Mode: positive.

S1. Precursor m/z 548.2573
++++ above 50% of base peak:
159.1130 [C7H15N2O2+] 86.0970 [C5H12N+] 72.0815 [C4H10N+]
+++ 20-50%:
187.1082 [C8H15N2O3+] 231.0614 [C8H11N2O6+]
++ 5-20%:
132.1022 [C6H14NO2+] 203.0667 [C7H11N2O5+] 201.1238 [C9H17N2O3+] 70.0659 [C4H8N+] 186.1241 [C8H16N3O2+] 185.0561 [C7H9N2O4+] 129.1026 [C6H13N2O+] 136.0759 [C8H10NO+] 84.0815 [C5H10N+] 74.0608 [C3H8NO+] 173.1288 [C8H17N2O2+] 87.0559 [C3H7N2O+] 219.1343 [C9H19N2O4+] 159.0768 [C6H11N2O3+] 165.0548 [C9H9O3+] 88.0399 [C3H6NO2+] 182.0815 [C9H12NO3+]
-> Tentatively CC(C)CC(NC(=O)C(N)CC(=O)O)C(=O)NC(C(=O)NC(CC(=O)O)C(=O)NC(CO)C(=O)O)C(C)C or a related isomer (C22H37N5O11, [M+H]+). (p = 0.51). tR 8.7 min.

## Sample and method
Organism: Mus musculus
MS platform: Q-Exactive
Study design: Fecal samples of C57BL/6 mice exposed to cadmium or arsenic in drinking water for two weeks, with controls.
Method: nanoLC Q-Exactive positive DDA
Medium: drinking water
Time: 2 weeks exposure
Strain: C57BL/6
Material: feces
Study: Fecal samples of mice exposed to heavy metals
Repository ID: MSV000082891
